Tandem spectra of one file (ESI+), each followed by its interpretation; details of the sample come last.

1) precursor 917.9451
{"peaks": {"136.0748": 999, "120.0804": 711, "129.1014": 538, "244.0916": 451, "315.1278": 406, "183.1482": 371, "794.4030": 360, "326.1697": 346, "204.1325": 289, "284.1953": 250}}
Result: Unknown. Elutes at 445 s.

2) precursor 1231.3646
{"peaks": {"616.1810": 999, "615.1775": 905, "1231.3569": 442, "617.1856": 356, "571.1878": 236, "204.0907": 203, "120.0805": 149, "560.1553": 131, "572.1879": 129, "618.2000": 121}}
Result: No annotation. Elutes at 442 s.

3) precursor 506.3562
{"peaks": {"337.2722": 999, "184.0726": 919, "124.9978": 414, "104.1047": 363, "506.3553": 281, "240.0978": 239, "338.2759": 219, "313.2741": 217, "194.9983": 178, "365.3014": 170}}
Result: A weak lead: LPC O-18:2, C26H52NO6P, [M+H]+. This scan alone may not settle the call. Confidence 0.52. Elutes at 551 s.
Peak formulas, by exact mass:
506.3553 C26H53NO6P+ precursor
365.3014 C23H41O3+ (C3H12NO3P lost)
337.2722 C21H37O3+ (C5H16NO3P lost)
313.2741 C19H37O3+ (C7H16NO3P lost)
240.0978 C8H19NO5P+
184.0726 C5H15NO4P+

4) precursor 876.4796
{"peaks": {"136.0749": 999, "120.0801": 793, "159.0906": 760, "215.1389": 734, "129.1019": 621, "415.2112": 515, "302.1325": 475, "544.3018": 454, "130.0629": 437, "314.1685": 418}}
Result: By mass alone: 159.0906 C10H11N2+. Elutes at 485 s.

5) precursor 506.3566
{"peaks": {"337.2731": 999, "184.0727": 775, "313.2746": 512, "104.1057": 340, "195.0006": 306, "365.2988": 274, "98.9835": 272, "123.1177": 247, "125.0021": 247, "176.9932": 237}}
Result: Best ion formula, uncertain: C26H53NO6P+. This scan alone may not settle the call. Elutes at 555 s.

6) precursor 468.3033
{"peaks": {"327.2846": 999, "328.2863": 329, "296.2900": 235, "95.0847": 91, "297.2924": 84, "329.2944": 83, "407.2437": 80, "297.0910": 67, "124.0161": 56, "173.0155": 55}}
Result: Precursor loses C2H8NO4P to 327.2846. By mass alone: 95.0847 C7H11+. Elutes at 541 s.

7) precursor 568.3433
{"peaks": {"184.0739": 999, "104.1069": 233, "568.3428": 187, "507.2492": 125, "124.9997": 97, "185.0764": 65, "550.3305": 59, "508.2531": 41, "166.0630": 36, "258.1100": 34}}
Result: Likely the lipid LPC 22:6 (C30H50NO7P, [M+H]+). Confidence 0.85. Elutes at 513 s.
Peak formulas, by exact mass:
568.3428 C30H51NO7P+ precursor
184.0739 C12H10NO+
124.9997 C2H6O4P+
104.1069 C5H14NO+

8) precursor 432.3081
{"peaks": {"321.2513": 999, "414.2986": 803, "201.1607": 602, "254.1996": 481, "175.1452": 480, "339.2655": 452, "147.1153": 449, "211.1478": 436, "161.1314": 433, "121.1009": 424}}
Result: Ion formula C26H42NO4+; adduct and structure open. Class: Steroids and steroid derivatives. Confidence 1.00. Elutes at 421 s.
Peak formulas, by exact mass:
414.2986 C26H40NO3+ (H2O lost)
339.2655 C24H35O+ (C2H7NO3 lost)
211.1478 C16H19+
161.1314 C12H17+
147.1153 C11H15+
121.1009 C9H13+

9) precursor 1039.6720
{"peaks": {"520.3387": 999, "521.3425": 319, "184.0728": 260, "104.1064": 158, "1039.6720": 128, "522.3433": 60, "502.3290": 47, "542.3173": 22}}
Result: Best ion formula, uncertain: C52H101N2O14P2+. Some main peaks are unassigned, so the spectrum may be mixed. Elutes at 508 s.

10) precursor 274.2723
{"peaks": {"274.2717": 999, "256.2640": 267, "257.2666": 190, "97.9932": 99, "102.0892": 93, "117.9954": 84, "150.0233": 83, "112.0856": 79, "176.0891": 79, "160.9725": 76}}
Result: Best ion formula, uncertain: C16H36NO2+. Elutes at 418 s.

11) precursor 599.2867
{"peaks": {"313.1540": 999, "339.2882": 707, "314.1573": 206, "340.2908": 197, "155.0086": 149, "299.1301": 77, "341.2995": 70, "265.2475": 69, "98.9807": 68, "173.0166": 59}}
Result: C34H39N4O6+; most likely C34H38N4O6 as [M+H]+. No structure assigned. This scan alone may not settle the call. Confidence 0.84. Elutes at 553 s.
Structure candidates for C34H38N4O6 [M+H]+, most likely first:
C=CC1=C(C)C(=Cc2[nH]c(Cc3[nH]c(C=C4NC(=O)C(C)=C4C=C)c(C)c3CCC(=O)O)c(CCC(=O)OC)c2C)NC1=O 0.17
C=CC1=C(C)C(=Cc2[nH]c(Cc3[nH]c(C=C4NC(=O)C(C)=C4C=C)c(C)c3CCC(=O)OC)c(CCC(=O)O)c2C)NC1=O 0.06
C=CC1=C(C)C(=O)NC1=Cc1[nH]c(Cc2[nH]c(C=C3NC(=O)C(C)=C3C=C)c(C)c2CCC(=O)OC)c(CCC(=O)O)c1C 0.05
COc1cc(-c2ccc(N(C)CCN(C)c3ccc(-c4cc(OC)c(C(C)=O)c(OC)c4)nc3)cn2)cc(OC)c1C(C)=O 0.05
C=CC1=C(C)C(=Cc2[nH]c(Cc3[nH]c(C=C4NC(=O)C(C=C)=C4C)c(C)c3CCC(=O)OC)c(CCC(=O)O)c2C)NC1=O 0.04
something else 0.63
Peak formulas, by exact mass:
313.1540 C18H21N2O3+
155.0086 C5H3N2O4+

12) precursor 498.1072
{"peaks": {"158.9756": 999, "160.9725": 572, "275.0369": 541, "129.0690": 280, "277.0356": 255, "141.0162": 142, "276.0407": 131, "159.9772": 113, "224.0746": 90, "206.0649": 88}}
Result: Best ion formula, uncertain: C23H26Cl2NO7+. Confidence 0.59. Elutes at 450 s.
Structure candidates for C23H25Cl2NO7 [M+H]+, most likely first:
CN(OC1OC(C(=O)O)C(O)C(O)C1O)C1CCC(c2ccc(Cl)c(Cl)c2)c2ccccc21 0.09
CON(C1CCC(c2ccc(Cl)c(Cl)c2)c2ccccc21)C1OC(C(=O)O)C(O)C(O)C1O (in silico) 0.07
something else 0.84
Peak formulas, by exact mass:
275.0369 C16H13Cl2+
224.0746 C7H14NO7+
206.0649 C7H12NO6+
158.9756 C7H5Cl2+
129.0690 C10H9+

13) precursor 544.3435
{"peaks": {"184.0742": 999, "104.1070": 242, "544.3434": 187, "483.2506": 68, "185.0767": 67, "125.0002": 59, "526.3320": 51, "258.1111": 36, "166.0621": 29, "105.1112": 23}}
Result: Likely the lipid LPC 20:4 (C28H50NO7P, [M+H]+). Confidence 0.89. Elutes at 513 s.
Peak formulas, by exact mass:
184.0742 C12H10NO+
125.0002 C2H6O4P+
104.1070 C5H14NO+

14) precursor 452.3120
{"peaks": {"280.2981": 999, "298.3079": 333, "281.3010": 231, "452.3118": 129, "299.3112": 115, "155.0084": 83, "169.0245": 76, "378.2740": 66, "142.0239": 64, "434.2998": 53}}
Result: A weak lead: LPE O-17:1, C22H46NO6P, [M+H]+. Confidence 0.60. Elutes at 549 s.
Peak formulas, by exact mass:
452.3118 C22H47NO6P+ precursor
434.2998 C22H45NO5P+ (H2O lost)
378.2740 C19H41NO4P+ (C3H6O2 lost)
298.3079 C19H40NO+ (C3H7O5P lost)
280.2981 C19H38N+ (C3H9O6P lost)
169.0245 C4H10O5P+
155.0084 C3H8O5P+

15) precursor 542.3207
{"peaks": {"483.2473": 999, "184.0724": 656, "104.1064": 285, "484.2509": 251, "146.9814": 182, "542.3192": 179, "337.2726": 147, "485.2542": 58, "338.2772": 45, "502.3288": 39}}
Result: Likely the lipid LPC 18:2 (C26H50NO7P, [M+Na]+). Confidence 0.80. Elutes at 508 s.
Peak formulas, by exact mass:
542.3192 C26H50NNaO7P+ precursor
483.2473 C23H41NaO7P+ (C3H9N lost)
337.2726 C21H37O3+
146.9814 C2H5NaO4P+
104.1064 C5H14NO+

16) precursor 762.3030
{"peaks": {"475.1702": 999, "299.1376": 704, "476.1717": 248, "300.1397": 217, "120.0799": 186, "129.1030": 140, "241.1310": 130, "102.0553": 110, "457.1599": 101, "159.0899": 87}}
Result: By mass alone: 102.0553 C4H8NO2+. Elutes at 461 s.

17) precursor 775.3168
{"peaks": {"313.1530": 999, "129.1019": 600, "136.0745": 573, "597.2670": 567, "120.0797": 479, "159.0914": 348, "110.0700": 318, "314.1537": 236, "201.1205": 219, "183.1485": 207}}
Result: No annotation. Elutes at 427 s.

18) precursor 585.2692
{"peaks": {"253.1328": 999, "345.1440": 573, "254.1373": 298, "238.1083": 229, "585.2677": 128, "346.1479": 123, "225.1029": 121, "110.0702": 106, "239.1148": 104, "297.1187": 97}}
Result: C33H37N4O6+; most likely C33H36N4O6 as [M+H]+. No structure assigned. Class: Tetrapyrroles and derivatives. This scan alone may not settle the call. Confidence 0.86. Elutes at 471 s.
Structure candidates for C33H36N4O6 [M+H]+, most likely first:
C=CC1=C(C)C(=Cc2[nH]c(Cc3[nH]c(C=C4NC(=O)C(C)=C4CCC(=O)O)c(CCC(=O)O)c3C)c(C)c2C=C)NC1=O 0.12
C=CC1=C(C)C(=O)NC1=Cc1[nH]c(Cc2[nH]c(C=C3NC(=O)C(C)=C3CCC(=O)O)c(CCC(=O)O)c2C)c(C=C)c1C 0.06
C=C=c1c(C)c(O)[nH]c1=Cc1[nH]c(Cc2[nH]c(C=c3[nH]c(O)c(C)c3=CCC(=O)O)c(CCC(=O)O)c2C)c(C)c1C=C 0.04
something else 0.78
Peak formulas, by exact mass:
585.2677 C33H37N4O6+ precursor
345.1440 C18H21N2O5+
297.1187 C12H17N4O5+
253.1328 C16H17N2O+
239.1148 C12H17NO4+•
238.1083 C15H14N2O+•
110.0702 C5H8N3+

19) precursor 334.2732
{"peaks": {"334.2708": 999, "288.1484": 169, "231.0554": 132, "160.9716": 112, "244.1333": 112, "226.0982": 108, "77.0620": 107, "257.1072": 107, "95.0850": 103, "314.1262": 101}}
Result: Best ion formula, uncertain: C21H36NO2+. Elutes at 425 s.

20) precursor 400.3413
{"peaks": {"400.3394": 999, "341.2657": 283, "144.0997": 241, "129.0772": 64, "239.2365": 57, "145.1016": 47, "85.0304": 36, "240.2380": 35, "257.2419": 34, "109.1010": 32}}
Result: Ion formula C23H46NO4+; adduct and structure open. Elutes at 547 s.

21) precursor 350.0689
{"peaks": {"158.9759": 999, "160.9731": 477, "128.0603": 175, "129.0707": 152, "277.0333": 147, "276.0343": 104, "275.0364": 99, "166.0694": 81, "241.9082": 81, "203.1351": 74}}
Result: C18H18Cl2NO2+; most likely C18H17Cl2NO2 as [M+H]+. No structure assigned. This scan alone may not settle the call. Confidence 0.91. Elutes at 449 s.
Structure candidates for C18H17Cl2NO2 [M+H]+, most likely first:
O=C(O)CNC1CCC(c2ccc(Cl)c(Cl)c2)c2ccccc21 (in silico) 0.12
COC(=O)NC1CCC(c2ccc(Cl)c(Cl)c2)c2ccccc21 0.06
CN(C(=O)O)C1CCC(c2ccc(Cl)c(Cl)c2)c2ccccc21 (in silico) 0.06
something else 0.76
Peak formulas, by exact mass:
276.0343 C15H12Cl2N+ (C3H6O2 lost)
275.0364 C16H13Cl2+ (C2H5NO2 lost)
158.9759 C7H5Cl2+ (C11H13NO2 lost)
128.0603 C10H8+•

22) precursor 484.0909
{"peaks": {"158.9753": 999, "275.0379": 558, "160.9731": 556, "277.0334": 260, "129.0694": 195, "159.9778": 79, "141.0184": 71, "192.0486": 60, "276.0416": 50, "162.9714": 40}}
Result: By mass alone: 141.0184 C6H5O4+, 129.0694 C10H9+. Elutes at 426 s.

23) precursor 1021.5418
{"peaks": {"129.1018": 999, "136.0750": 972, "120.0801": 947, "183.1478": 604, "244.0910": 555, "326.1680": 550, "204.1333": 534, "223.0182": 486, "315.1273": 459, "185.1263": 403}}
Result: No confident match or formula. Elutes at 440 s.

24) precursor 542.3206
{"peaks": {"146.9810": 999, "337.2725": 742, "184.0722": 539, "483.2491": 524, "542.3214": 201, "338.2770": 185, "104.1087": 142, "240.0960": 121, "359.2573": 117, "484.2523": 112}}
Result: Best ion formula, uncertain: C28H49NO7P+. Class: Glycerophospholipids. Confidence 0.61. Elutes at 501 s.
Peak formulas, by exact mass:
542.3214 C28H49NO7P+ precursor
483.2491 C25H40O7P+ (C3H9N lost)
359.2573 C23H35O3+ (C5H14NO4P lost)
337.2725 C21H37O3+
184.0722 C5H15NO4P+

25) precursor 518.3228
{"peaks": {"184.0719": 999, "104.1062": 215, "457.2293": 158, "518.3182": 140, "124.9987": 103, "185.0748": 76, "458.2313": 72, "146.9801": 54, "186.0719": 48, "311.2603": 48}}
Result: C26H49NO7P+; most likely C26H48NO7P as [M+H]+. No structure assigned. Class: Glycerophospholipids. Confidence 0.93. Elutes at 491 s.
Peak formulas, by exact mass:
518.3182 C26H49NO7P+ precursor
184.0719 C5H15NO4P+
124.9987 C2H6O4P+
104.1062 C5H14NO+

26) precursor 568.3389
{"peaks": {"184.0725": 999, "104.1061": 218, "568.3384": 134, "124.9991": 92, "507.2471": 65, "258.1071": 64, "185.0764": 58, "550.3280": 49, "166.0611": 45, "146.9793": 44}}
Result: Likely the lipid LPC 22:6 (C30H50NO7P, [M+H]+). Confidence 0.85. Elutes at 514 s.
Peak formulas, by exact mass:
568.3384 C30H51NO7P+ precursor
550.3280 C30H49NO6P+ (H2O lost)
258.1071 C8H21NO6P+
184.0725 C5H15NO4P+
166.0611 C5H13NO3P+
124.9991 C2H6O4P+
104.1061 C5H14NO+

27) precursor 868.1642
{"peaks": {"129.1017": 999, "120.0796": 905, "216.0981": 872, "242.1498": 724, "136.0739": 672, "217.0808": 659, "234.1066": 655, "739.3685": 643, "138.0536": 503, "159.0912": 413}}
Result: Not annotated. Elutes at 471 s.

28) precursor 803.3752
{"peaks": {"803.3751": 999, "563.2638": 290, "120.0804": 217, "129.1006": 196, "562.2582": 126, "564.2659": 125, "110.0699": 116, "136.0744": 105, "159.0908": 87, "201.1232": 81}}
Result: By mass alone: 159.0908 C10H11N2+. Elutes at 477 s.

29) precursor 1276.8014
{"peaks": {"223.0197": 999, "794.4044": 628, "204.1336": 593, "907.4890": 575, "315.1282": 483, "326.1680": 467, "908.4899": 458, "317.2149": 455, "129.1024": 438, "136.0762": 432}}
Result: No annotation. Elutes at 435 s.

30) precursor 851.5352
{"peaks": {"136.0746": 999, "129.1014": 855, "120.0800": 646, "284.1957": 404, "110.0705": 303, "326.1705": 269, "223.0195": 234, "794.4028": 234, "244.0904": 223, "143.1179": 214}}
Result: By mass alone: 143.1179 C7H15N2O+. Elutes at 434 s.

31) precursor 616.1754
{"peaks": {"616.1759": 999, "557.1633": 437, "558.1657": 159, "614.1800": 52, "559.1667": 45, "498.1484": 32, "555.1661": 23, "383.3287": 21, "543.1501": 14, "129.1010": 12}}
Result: Tentative formulas, best first: C28H30N3O13+ (77% of fragment height). Elutes at 435 s.

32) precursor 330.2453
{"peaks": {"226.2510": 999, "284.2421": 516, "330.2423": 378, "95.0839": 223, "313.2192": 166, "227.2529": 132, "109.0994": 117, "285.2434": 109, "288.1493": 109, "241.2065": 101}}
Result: Best ion formula, uncertain: C18H36NO2S+. Confidence 0.56. Elutes at 545 s.
Peak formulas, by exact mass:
330.2423 C18H36NO2S+ precursor
313.2192 C18H33O2S+ (NH3 lost)
226.2510 C15H32N+ (C3H4O2S lost)
95.0839 C7H11+

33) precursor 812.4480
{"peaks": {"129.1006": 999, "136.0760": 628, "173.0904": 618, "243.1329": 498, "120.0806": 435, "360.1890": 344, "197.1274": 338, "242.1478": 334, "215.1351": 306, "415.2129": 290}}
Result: By mass alone: 136.0760 C8H10NO+. Elutes at 480 s.

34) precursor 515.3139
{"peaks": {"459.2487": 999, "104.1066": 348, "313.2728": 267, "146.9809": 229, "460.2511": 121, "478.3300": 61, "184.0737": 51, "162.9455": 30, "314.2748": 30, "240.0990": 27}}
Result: Precursor loses C4H8 to 459.2487. By mass alone: 104.1066 C5H14NO+. Elutes at 523 s.

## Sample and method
Organism: Homo sapiens
Acquired on: maXis
Preparation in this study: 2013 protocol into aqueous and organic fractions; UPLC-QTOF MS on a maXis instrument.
Method: aqueous extract, maXis
Material: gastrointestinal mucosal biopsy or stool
Dataset: Human dataset
Tags: Human, Gastrointestinal tract
Accession: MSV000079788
